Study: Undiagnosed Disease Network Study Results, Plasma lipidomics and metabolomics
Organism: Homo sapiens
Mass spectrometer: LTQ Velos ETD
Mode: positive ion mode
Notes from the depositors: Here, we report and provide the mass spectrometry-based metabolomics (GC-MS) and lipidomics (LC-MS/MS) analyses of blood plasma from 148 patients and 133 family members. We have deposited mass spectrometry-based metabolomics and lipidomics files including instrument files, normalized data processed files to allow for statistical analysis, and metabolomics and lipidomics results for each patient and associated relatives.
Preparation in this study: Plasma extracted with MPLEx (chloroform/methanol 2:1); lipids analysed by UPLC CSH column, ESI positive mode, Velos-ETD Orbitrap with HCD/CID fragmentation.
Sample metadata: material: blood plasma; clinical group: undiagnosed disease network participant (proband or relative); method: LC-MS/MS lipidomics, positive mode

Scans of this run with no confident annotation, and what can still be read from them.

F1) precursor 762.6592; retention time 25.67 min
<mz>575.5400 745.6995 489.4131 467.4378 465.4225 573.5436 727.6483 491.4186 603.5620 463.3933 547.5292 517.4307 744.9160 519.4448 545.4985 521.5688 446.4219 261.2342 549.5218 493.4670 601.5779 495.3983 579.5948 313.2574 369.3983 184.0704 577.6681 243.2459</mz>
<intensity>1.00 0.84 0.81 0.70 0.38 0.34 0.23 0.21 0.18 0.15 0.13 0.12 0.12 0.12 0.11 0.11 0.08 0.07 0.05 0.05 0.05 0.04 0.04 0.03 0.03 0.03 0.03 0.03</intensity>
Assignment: Ion formula probably C47H88NO6+.

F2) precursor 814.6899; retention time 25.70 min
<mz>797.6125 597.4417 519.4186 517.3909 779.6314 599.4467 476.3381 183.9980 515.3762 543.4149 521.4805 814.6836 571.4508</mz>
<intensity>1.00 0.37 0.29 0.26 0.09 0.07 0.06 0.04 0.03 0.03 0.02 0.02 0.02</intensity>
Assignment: Ion formula C51H92NO6+; adduct and structure open. A better scan would help confirm this. Some main peaks are unassigned, so the spectrum may be mixed.

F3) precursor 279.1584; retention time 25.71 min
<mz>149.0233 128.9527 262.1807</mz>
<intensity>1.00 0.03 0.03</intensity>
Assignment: Ion C16H23O4+, likely [M+H]+ of C16H22O4; structure open. Class: Benzene and substituted derivatives.
Fragment ions: m/z 149.0233 C8H5O3+
Possible structures for C16H22O4 [M+H]+ (probability): Dibutyl phthalate, CCCCOC(=O)c1ccccc1C(=O)OCCCC, p=0.30 | Diisobutyl phthalate, CC(C)COC(=O)c1ccccc1C(=O)OCC(C)C, p=0.11 | MEHP, CCCCC(CC)COC(=O)c1ccccc1C(=O)O, p=0.07 | Octyl hydrogen phthalate, CCCCCCCCOC(=O)c1ccccc1C(=O)O, p=0.05 | something else, p=0.47

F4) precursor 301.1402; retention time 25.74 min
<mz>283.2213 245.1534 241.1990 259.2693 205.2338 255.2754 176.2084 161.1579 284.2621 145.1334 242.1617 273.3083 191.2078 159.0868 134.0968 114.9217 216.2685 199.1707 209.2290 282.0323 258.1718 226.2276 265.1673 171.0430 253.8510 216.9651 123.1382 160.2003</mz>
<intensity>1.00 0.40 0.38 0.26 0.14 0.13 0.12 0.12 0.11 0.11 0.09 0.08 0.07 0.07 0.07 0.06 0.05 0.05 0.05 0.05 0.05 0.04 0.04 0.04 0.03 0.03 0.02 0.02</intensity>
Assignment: Ion formula probably C16H22NaO4+. A better scan would help confirm this.

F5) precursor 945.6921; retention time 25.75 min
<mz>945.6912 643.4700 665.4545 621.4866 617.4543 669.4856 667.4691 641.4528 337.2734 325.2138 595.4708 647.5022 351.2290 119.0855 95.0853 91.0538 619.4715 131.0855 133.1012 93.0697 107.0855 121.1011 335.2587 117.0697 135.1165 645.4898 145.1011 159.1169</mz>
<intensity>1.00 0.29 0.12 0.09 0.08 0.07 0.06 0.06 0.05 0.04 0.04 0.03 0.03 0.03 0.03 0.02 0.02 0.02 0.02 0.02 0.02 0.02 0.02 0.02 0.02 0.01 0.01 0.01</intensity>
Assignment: Ion formula probably C61H94NaO6+.
Fragment ions: m/z 91.0538 C7H7+ | m/z 93.0697 C7H9+ | m/z 95.0853 C7H11+ | m/z 107.0855 C8H11+ | m/z 117.0697 C9H9+ | m/z 119.0855 C9H11+ | m/z 121.1011 C9H13+ | m/z 131.0855 C10H11+ | m/z 133.1012 C10H13+ | m/z 135.1165 C10H15+ | m/z 145.1011 C11H13+ | m/z 159.1169 C12H15+ | m/z 325.2138 C20H30NaO2+ | m/z 335.2587 C21H35O3+ | m/z 337.2734 C21H37O3+ | m/z 351.2290 C22H32NaO2+ | m/z 641.4528 C41H62NaO4+ | m/z 645.4898 C43H65O4+ | m/z 945.6912 C61H94NaO6+ (precursor)

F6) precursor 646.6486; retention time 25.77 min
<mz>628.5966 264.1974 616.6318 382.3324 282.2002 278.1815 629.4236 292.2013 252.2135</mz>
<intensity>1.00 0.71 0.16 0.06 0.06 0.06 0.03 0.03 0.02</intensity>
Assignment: Ion formula probably C43H84NO2+. A better scan would help confirm this. Some main peaks are unassigned, so the spectrum may be mixed.

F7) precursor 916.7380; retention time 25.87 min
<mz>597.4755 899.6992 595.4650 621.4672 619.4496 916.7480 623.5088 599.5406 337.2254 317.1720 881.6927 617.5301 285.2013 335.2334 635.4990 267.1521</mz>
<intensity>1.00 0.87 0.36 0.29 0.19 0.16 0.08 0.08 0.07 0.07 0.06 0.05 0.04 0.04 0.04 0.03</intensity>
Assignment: Ion formula probably C59H98NO6+.

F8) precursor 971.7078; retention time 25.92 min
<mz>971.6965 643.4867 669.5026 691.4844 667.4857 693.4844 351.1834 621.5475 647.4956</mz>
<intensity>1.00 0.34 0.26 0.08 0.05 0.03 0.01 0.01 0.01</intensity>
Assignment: Ion C63H96NaO6+, likely [M+Na]+ of C63H96O6; structure open. Class: Glycerolipids. A better scan would help confirm this.
Fragment ions: m/z 667.4857 C47H64NaO+

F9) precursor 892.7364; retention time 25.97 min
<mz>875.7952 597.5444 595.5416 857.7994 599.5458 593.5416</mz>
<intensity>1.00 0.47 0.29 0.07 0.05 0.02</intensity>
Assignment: Ion formula probably C57H98NO6+. Some main peaks are unassigned, so the spectrum may be mixed.

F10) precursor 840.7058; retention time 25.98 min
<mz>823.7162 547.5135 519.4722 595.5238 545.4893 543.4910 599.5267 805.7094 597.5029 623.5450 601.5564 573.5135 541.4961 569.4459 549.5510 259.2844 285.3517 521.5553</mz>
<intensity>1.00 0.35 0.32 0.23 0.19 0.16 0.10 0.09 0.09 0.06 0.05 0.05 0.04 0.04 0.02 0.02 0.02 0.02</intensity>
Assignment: Ion formula probably C53H94NO6+.

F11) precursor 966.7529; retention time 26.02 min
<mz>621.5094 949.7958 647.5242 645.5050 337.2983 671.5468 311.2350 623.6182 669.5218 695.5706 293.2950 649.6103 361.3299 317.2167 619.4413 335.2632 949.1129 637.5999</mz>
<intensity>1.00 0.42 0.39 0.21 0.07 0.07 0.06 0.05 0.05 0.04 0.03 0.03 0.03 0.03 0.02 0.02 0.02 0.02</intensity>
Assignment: Ion formula probably C63H100NO6+.
Fragment ions: m/z 621.5094 C38H69O6+ | m/z 645.5050 C47H65O+ | m/z 647.5242 C40H71O6+ | m/z 669.5218 C46H69O3+

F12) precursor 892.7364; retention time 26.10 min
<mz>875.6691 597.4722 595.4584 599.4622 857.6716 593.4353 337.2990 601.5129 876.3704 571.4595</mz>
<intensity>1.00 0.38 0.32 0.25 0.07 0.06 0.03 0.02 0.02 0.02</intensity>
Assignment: Ion formula C57H98NO6+; adduct and structure open. A better scan would help confirm this. Some main peaks are unassigned, so the spectrum may be mixed.

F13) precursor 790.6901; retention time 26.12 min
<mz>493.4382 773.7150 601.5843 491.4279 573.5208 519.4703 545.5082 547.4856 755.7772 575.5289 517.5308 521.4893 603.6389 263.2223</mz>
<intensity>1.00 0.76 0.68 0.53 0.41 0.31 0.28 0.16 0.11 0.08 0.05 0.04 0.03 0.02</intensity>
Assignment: Ion formula probably C49H92NO6+.

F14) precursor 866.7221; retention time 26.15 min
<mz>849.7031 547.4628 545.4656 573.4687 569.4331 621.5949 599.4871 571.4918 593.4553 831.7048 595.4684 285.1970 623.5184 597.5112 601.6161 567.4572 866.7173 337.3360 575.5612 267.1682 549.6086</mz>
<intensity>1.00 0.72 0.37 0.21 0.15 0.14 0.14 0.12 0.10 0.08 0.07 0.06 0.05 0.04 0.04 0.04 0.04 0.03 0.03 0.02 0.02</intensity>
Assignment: Ion formula probably C55H96NO6+.

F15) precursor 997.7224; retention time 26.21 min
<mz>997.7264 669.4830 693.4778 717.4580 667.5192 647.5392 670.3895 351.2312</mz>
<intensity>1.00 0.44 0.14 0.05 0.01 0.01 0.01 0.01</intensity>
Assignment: Ion formula probably C65H98NaO6+.
Fragment ions: m/z 669.4830 C43H66NaO4+ | m/z 997.7264 C65H98NaO6+ (precursor)
